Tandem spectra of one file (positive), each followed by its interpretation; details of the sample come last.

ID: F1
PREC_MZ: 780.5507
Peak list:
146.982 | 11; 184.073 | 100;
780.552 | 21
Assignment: Best ion formula, uncertain: C42H80NNaO8P+. Class: Glycerophospholipids. Confidence 0.62. Retention time: 634 s.

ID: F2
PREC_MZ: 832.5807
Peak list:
124.998 | 5; 146.982 | 37;
147.980 | 7 C3H3NO4P+; 184.073 | 100;
185.078 | 10; 441.240 | 8;
517.269 | 6 C27H43NaO6P+; 627.532 | 12;
628.525 | 5; 649.514 | 13;
650.514 | 17; 651.516 | 6;
764.557 | 7; 773.512 | 6 C43H75NaO8P+ loss of C3H9N;
774.510 | 5 C42H74NNaO8P+ loss of C4H10; 776.588 | 5;
830.559 | 6; 832.585 | 60 C46H84NNaO8P+ precursor
Assignment: Best ion formula, uncertain: C46H84NNaO8P+. Class: Glycerophospholipids. Confidence 0.61. Retention time: 649 s.

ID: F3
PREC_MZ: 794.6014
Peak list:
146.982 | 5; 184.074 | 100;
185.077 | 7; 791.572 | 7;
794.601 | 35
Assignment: Best ion formula, uncertain: C46H85NO7P+. Class: Glycerophospholipids. Confidence 0.63. Retention time: 652 s.

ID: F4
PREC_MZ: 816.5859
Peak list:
104.108 | 5 C5H14NO+; 131.086 | 5 C10H11+;
146.981 | 18; 155.012 | 5;
184.074 | 100; 185.077 | 10;
186.077 | 6; 611.542 | 4;
629.556 | 13 C41H73O4+; 630.556 | 15;
633.513 | 6; 634.526 | 5;
649.492 | 5; 757.512 | 5 C43H75NaO7P+ loss of C3H9N;
758.531 | 6; 794.556 | 4;
812.602 | 9; 813.689 | 19;
814.560 | 10; 814.689 | 11;
816.585 | 46 C46H84NNaO7P+ precursor
Assignment: Best ion formula, uncertain: C46H84NNaO7P+. Class: Glycerophospholipids. This scan alone may not settle the call. Confidence 0.75. Retention time: 652 s.

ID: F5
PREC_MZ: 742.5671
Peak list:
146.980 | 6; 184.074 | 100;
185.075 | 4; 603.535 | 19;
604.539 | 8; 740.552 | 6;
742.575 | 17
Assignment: Best ion formula, uncertain: C40H82NNaO7P+. Another ion of the same compound would help confirm this. Confidence 0.81. Retention time: 652 s.

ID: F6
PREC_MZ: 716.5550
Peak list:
124.999 | 5; 184.073 | 100;
185.074 | 5; 577.514 | 7;
578.518 | 6 C36H68NO4+; 716.554 | 8 C40H79NO7P+ precursor
Assignment: C40H79NO7P+; most likely C40H78NO7P as [M+H]+. No structure assigned. Class: Glycerophospholipids. Confidence 0.85. Retention time: 656 s.

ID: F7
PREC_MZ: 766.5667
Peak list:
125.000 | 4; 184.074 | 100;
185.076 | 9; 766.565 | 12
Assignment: C40H81NO10P+; most likely C40H80NO10P as [M+H]+. No structure assigned. Class: Glycerophospholipids. Confidence 0.89. Retention time: 663 s.

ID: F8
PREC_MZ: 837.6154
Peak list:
146.982 | 12; 184.072 | 100;
185.076 | 15; 207.996 | 6;
224.237 | 7 C15H30N+; 236.235 | 17 C16H30N+;
264.268 | 50 C18H34N+; 265.271 | 12;
462.461 | 7; 492.476 | 26 C32H62NO2+;
493.482 | 15 C36H61+; 510.484 | 10;
511.489 | 6 C36H63O+; 650.506 | 6;
774.517 | 9; 816.582 | 17;
817.581 | 8; 833.582 | 20;
834.593 | 14; 835.603 | 13;
835.670 | 10; 837.619 | 18 C47H86N2O8P+ precursor
Assignment: Best ion formula, uncertain: C47H86N2O8P+. This scan alone may not settle the call. Confidence 0.72. Retention time: 663 s.

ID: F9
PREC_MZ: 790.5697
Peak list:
146.981 | 17; 184.073 | 100;
185.076 | 4; 279.266 | 6 C19H35O+;
603.530 | 10; 604.531 | 7 C38H70NO4+;
734.573 | 4; 786.598 | 4;
787.665 | 5; 788.558 | 6;
788.678 | 5; 790.565 | 21 C46H81NO7P+ precursor
Assignment: Probably PC O-38:7, C46H80NO7P, as [M+H]+. This scan alone may not settle the call. Confidence 0.70. Retention time: 664 s.

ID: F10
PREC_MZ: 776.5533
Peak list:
146.980 | 9; 184.073 | 100;
185.079 | 14; 186.079 | 8;
307.298 | 5 C21H39O+; 389.305 | 5 C25H41O3+;
463.213 | 5; 551.507 | 4 C35H67O4+;
638.562 | 4; 735.571 | 4;
756.553 | 14; 757.550 | 6;
772.587 | 15; 773.593 | 22;
774.556 | 18; 776.559 | 4
Assignment: Best ion formula, uncertain: C45H79NO7P+. This scan alone may not settle the call. Confidence 0.66. Retention time: 665 s.

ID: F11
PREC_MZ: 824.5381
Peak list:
124.999 | 10; 146.981 | 26;
184.073 | 100; 185.074 | 12;
341.306 | 6 C21H41O3+; 441.236 | 8;
551.501 | 14 C35H67O4+; 573.482 | 8;
574.484 | 7 C36H64NO4+; 575.487 | 5;
649.523 | 6; 697.480 | 8 C39H70O8P+;
756.546 | 21; 757.559 | 9;
810.606 | 20; 811.587 | 5;
820.616 | 21; 821.543 | 9;
821.620 | 17; 822.562 | 7;
822.627 | 11; 824.540 | 20 C45H79NO10P+ precursor
Assignment: Best ion formula, uncertain: C45H79NO10P+. Confidence 0.52. Retention time: 667 s.

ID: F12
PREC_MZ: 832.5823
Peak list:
146.983 | 39; 147.987 | 2;
184.073 | 16; 203.181 | 2 C15H23+;
341.304 | 9 C21H41O3+; 342.307 | 2;
469.270 | 2; 489.239 | 5 C25H39NaO6P+;
627.535 | 8; 628.540 | 5;
649.517 | 31; 650.520 | 14;
651.525 | 4; 773.508 | 6 C43H75NaO8P+ loss of C3H9N;
774.514 | 2; 832.582 | 100 C46H84NNaO8P+ precursor
Assignment: Best ion formula, uncertain: C46H84NNaO8P+. Class: Glycerophospholipids. Confidence 0.61. Retention time: 670 s.

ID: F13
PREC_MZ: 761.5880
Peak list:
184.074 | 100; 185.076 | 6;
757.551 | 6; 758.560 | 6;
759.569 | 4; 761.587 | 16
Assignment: Probably PC 34:1, C42H82NO8P, as [M+H]+. The selected precursor is its M+1 isotope peak. Confidence 0.84. Retention time: 670 s.

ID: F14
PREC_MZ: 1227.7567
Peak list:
138.055 | 19 C7H8NO2+; 168.065 | 20 C8H10NO3+;
169.072 | 6 C5H13O6+; 184.074 | 8;
204.087 | 13 C8H14NO5+; 205.091 | 5;
264.267 | 6 C18H34N+; 366.140 | 100 C14H24NO10+;
367.141 | 31; 502.496 | 8 C34H64NO+;
520.506 | 8; 528.194 | 6;
682.557 | 8; 690.238 | 11;
700.576 | 6; 756.554 | 15;
757.556 | 6; 832.587 | 11;
862.616 | 6; 863.633 | 7;
1209.736 | 7 C60H109N2O22+ loss of H2O; 1227.758 | 9 C60H111N2O23+ precursor
Assignment: [M+H]+ of C60H110N2O23; a weak lead is CCCCCCCCCCCCCC=CC(O)C(COC1OC(CO)C(OC2OC(CO)C(OC3OC(CO)C(O)C(O)C3NC(C)=O)C(OC3OC(CO)C(O)C(O)C3O)C2O)C(O)C1O)NC(=O)CCCCCCCCCCCCCCC or something close to it. Confidence 0.51. Retention time: 671 s.

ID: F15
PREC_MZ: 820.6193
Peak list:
146.983 | 20; 184.074 | 100;
185.078 | 11; 186.074 | 4 C6H13NNaO4+;
649.507 | 7; 650.541 | 5;
756.548 | 4; 760.582 | 5;
773.506 | 6; 810.595 | 13;
811.598 | 8; 817.590 | 4;
818.495 | 4; 818.597 | 5;
820.614 | 15 C46H88NNaO7P+ precursor
Assignment: Best ion formula, uncertain: C46H88NNaO7P+. Another ion of the same compound would help confirm this. Confidence 0.80. Retention time: 672 s.

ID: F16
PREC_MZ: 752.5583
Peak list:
105.073 | 10; 146.982 | 95;
184.073 | 59; 239.238 | 14 C16H31O+;
294.315 | 10 C20H40N+; 295.312 | 14;
307.302 | 17 C21H39O+; 361.275 | 77 C23H37O3+;
362.275 | 26; 392.292 | 66;
441.239 | 15 C23H38O6P+; 466.323 | 10;
478.335 | 11; 484.284 | 18 C25H43NO6P+;
551.504 | 40 C35H67O4+; 570.521 | 10;
573.480 | 31; 611.536 | 32 C41H71O3+;
612.540 | 15; 697.476 | 13;
734.535 | 10; 752.558 | 100 C43H79NO7P+ precursor
Assignment: Best ion formula, uncertain: C43H79NO7P+. This scan alone may not settle the call. Confidence 0.57. Retention time: 673 s.

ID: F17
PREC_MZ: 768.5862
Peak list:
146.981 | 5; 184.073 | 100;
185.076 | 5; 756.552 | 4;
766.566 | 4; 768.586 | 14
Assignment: Ion formula C44H83NO7P+; adduct and structure open. Class: Glycerophospholipids. Confidence 0.96. Retention time: 675 s.

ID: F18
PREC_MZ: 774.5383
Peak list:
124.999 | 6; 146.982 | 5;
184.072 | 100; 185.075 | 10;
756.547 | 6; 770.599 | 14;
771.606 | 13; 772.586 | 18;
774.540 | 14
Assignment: Best ion formula, uncertain: C45H77NO7P+. Retention time: 675 s.

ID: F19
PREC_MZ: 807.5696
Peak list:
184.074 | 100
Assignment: A weak lead: PC 38:6, C46H80NO8P, [M+H]+. The selected precursor is its M+1 isotope peak. Confidence 0.67. Retention time: 676 s.

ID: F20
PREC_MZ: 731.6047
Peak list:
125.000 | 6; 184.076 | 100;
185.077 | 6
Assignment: Ion formula C41H84N2O6P+; adduct and structure open. Class: Sphingolipids. This scan alone may not settle the call. Confidence 0.98. Retention time: 678 s.

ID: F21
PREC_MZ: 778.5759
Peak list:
109.104 | 8; 146.981 | 52;
164.007 | 9 C2H8NNaO4P+; 184.074 | 100;
185.078 | 6; 185.134 | 7 C14H17+;
361.272 | 8; 387.283 | 11;
577.520 | 12; 591.537 | 8;
599.504 | 11; 637.544 | 8;
649.520 | 6; 723.502 | 7;
734.586 | 6 C42H82NNaO5P+ loss of CO2; 756.552 | 14;
757.564 | 9; 774.548 | 12;
775.537 | 13; 775.663 | 8;
776.527 | 10
Assignment: Best ion formula, uncertain: C43H82NNaO7P+. This scan alone may not settle the call. Confidence 0.65. Retention time: 680 s.

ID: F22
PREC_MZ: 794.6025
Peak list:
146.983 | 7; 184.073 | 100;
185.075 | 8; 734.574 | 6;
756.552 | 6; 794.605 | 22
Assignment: C46H85NO7P+; most likely C46H84NO7P as [M+H]+. No structure assigned. Class: Glycerophospholipids. This scan alone may not settle the call. Confidence 0.83. Retention time: 684 s.

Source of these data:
Sample origin: Homo sapiens
MS platform: maXis
Study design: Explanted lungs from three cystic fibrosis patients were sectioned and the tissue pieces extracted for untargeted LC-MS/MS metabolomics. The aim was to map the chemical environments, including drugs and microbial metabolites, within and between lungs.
Extract: ethyl acetate:methanol:water 2:2:1
Clinical group: cystic fibrosis
Material: lung tissue
Title: Cystic Fibrosis Human lung tissue
